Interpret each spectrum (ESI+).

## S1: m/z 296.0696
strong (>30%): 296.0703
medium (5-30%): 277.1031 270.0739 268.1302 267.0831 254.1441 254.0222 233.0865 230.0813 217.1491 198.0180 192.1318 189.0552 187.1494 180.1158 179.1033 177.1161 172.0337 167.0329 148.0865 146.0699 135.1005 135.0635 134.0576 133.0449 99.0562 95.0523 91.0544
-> Tentatively Acetyl-sulfamethoxazole, CC(=O)Nc1ccc(S(=O)(=O)Nc2cc(C)on2)cc1 (C12H13N3O4S, [M+H]+). Retention time: 2.3 min.

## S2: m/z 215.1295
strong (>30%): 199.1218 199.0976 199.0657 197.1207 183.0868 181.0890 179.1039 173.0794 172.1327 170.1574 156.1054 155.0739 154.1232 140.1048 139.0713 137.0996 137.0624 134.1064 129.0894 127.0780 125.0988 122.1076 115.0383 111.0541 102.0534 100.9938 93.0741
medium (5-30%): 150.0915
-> By mass alone: 154.1232 C9H16NO+. Retention time: 2.3 min.

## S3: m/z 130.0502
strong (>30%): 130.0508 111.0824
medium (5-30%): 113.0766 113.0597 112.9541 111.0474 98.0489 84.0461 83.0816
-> Best ion formula, uncertain: C5H8NO3+. Retention time: 2.3 min.

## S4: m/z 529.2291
strong (>30%): 287.1015 [C15H15N2O4+] 265.1191 [C13H17N2O4+] 130.0503 [C5H8NO3+]
medium (5-30%): 446.1778 437.1785 377.1753 359.1456 [C15H23N2O8+] 332.0971 325.1706 301.1331 [C20H17N2O+] 296.0764 [C13H14NO7+] 291.1475 [C19H19N2O+] 269.1363 267.1611 [C16H19N4+] 266.3011 266.1205 250.1607 [C18H20N+] 248.0950 [C16H12N2O+•] 247.1114 [C18H15O+] 173.0969 [C12H13O+] 167.0743 157.0759 [C10H9N2+] 152.0048 147.0760 [C5H11N2O3+] 136.0783 131.0531 129.0669 [C5H9N2O2+] 101.0719 [C4H9N2O+]
-> Ion formula C26H33N4O8+; adduct and structure open. This scan alone may not settle the call. Retention time: 2.4 min.

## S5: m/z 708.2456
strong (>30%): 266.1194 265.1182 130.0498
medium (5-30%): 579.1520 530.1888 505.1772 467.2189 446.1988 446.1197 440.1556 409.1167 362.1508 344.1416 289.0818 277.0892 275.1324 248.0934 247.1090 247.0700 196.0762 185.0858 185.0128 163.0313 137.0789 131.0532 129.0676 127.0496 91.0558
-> By mass alone: 130.0498 C5H8NO3+, 127.0496 C5H7N2O2+. Retention time: 2.4 min.

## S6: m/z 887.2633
strong (>30%): 444.1384 268.1057 127.0509 [C5H7N2O2+] 81.0336 [C5H5O+]
medium (5-30%): 547.2469 502.1706 499.1765 430.1573 424.1299 374.0698 362.0941 337.0899 314.0891 311.1260 280.1641 278.0750 269.1042 [C14H13N4O2+] 257.0684 239.0645 211.1133 208.0827 207.0781 [C13H9N3+•] 162.0555 [C9H8NO2+] 153.0630 128.0639 114.0548 [C5H8NO2+] 110.0176 99.0436 [C5H7O2+]
-> Best ion formula, uncertain: C32H43N10O20+. This ion alone may not settle the call. Retention time: 2.4 min.

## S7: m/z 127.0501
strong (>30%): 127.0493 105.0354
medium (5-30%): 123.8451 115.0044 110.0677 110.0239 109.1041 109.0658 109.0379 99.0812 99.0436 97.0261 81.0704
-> Best ion formula, uncertain: C5H7N2O2+. Possibly formed in the source. Retention time: 2.4 min.

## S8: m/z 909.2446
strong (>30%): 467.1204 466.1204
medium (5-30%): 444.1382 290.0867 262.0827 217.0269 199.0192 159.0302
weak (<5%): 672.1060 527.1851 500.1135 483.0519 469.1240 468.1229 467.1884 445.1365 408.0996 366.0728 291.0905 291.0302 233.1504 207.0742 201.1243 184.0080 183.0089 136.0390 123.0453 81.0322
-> Ion C32H42N10NaO20+, likely [2M+Na]+ of C16H21N5O10; structure open. This ion alone may not settle the call. Retention time: 2.5 min.

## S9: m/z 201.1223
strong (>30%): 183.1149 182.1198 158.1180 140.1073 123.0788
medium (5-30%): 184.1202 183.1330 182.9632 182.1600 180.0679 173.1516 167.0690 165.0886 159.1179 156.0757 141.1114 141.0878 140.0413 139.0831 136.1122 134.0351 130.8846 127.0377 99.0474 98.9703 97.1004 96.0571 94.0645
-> Best ion formula, uncertain: C9H17N2O3+. The call may need more than this one scan. Some main peaks are unassigned, so the spectrum may be mixed. Retention time: 2.5 min.

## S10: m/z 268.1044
strong (>30%): 127.0498 [C5H7N2O2+]
medium (5-30%): 266.1342 255.0801 251.1276 249.1516 249.1171 239.0366 223.1326 211.8532 209.0852 207.0800 193.0479 [C8H7N3O3+•] 184.0458 [C5H6N5O3+] 153.0703 151.0723 [C4H11N2O4+] 143.0760 142.0609 [C5H8N3O2+] 141.0949 140.1072 [C8H14NO+] 139.0386 [C7H7O3+] 137.0881 135.1006 133.0679 114.0559 [C5H8NO2+] 105.0382 101.0628 85.1069 83.0834
-> Tentatively Zidovudine, Cc1cn(C2CC(N=[N+]=[N-])C(CO)O2)c(=O)nc1O (C10H13N5O4, [M+H]+). Likely class: Diazines. Retention time: 2.5 min.
Structure candidates for C10H13N5O4 [M+H]+, most likely first: 56% Zidovudine, Cc1cn(C2CC(N=[N+]=[N-])C(CO)O2)c(=O)nc1O | 3% Cc1cn(C2CCC(CO)(N=[N+]=[N-])O2)c(=O)[nH]c1=O | 3% Cc1cn(C2OC(CO)CC2N=[N+]=[N-])c(=O)[nH]c1=O | 38% other

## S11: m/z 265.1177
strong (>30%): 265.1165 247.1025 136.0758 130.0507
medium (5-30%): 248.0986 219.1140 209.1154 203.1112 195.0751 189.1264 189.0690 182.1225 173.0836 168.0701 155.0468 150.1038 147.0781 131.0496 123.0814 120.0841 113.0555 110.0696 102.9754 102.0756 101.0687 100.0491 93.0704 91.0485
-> [M+H]+ of C13H16N2O4; a weak lead is Phenylacetylglutamine, NC(=O)CCC(NC(=O)Cc1ccccc1)C(=O)O or something close to it. Retention time: 2.5 min.

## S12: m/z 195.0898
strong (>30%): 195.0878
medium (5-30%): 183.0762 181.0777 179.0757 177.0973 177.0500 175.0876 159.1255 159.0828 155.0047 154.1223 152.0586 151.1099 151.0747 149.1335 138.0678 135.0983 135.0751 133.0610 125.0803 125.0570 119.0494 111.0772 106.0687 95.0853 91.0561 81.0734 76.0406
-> No confident match or formula. Retention time: 2.6 min.

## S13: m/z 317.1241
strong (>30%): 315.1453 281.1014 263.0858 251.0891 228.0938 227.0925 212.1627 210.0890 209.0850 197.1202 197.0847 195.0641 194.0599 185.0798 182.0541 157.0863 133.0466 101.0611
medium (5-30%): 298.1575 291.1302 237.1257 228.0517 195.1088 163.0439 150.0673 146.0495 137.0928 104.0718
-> Neutral losses: 2 H2O to 281.1014. By mass alone: 157.0863 C8H13O3+. Retention time: 2.6 min.

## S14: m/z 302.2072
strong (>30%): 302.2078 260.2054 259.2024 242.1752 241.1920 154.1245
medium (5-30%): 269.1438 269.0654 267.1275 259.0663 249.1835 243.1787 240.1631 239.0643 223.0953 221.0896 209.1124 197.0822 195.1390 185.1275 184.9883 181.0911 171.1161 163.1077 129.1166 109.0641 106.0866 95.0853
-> Formula candidates: C14H28N3O4+ (57% of fragment height). The first would be C14H27N3O4 as [M+H]+. Assuming C14H28N3O4+: fragment formulas: 259.2024 C13H27N2O3+, 242.1752 C13H24NO3+, 241.1920 C13H25N2O2+, 195.1390 C12H19O2+, 185.1275 C9H17N2O2+, 171.1161 C13H15+, 163.1077 C6H15N2O3+, 109.0641 C7H9O+, 106.0866 C4H12NO2+, 95.0853 C7H11+. Retention time: 2.7 min.

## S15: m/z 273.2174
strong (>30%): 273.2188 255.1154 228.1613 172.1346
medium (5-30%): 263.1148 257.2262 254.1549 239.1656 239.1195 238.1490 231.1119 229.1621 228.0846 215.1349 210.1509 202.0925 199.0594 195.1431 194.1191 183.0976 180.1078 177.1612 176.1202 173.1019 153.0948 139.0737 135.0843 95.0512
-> Unknown. Retention time: 2.8 min.

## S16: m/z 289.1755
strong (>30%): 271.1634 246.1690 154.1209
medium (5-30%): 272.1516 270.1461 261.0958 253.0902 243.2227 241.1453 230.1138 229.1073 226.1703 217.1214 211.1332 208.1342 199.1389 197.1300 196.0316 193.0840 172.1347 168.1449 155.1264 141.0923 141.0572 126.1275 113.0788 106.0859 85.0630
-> Neutral losses: H2O to 271.1634, HNCO to 246.1690. By mass alone: 126.1275 C8H16N+, 106.0859 C4H12NO2+. Retention time: 3.0 min.

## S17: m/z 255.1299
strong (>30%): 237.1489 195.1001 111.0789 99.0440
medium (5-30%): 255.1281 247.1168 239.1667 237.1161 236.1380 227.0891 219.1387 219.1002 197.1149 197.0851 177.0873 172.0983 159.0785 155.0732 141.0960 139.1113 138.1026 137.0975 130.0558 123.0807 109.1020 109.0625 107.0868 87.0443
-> By mass alone: 87.0443 C4H7O2+. Retention time: 3.0 min.

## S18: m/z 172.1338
strong (>30%): 172.1331 [precursor]
medium (5-30%): 155.1064 [C9H15O2+] 154.1235 [C9H16NO+] 109.1024 93.0715
weak (<5%): 170.0501 169.0819 160.0718 159.0377 156.1080 155.0732 154.0956 153.0919 150.0176 147.0361 144.1385 [C8H18NO+] 143.1046 137.1000 132.0494 131.0712 125.0971 [C8H13O+] 119.0849 [C9H11+] 111.0798 [C7H11O+] 108.0765 107.0840 94.0742 91.0552 [C7H7+] 87.0438 [C4H7O2+]
-> Ion C9H18NO2+, likely [M+H]+ of C9H17NO2; structure open. Retention time: 3.0 min.
Structure candidates for C9H17NO2 [M+H]+, most likely first: 10% gabapentin, NCC1(CC(=O)O)CCCCC1 | 90% other

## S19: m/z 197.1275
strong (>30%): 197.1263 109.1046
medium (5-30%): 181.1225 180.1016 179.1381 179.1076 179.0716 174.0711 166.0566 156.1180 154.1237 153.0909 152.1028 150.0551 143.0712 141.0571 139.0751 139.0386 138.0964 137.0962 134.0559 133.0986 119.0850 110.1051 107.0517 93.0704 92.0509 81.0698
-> Neutral losses: NH3 to 180.1016. By mass alone: 154.1237 C9H16NO+, 119.0850 C9H11+, 93.0704 C7H9+, 81.0698 C6H9+. Retention time: 3.0 min.

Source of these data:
Listed for the study as a whole: Homo sapiens, environmental samples
Mass spectrometer: maXis
Preparation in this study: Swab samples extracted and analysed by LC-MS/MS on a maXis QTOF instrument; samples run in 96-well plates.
Sample: material: house floor surface
Data set: Amazon skin and environmental samples
Repository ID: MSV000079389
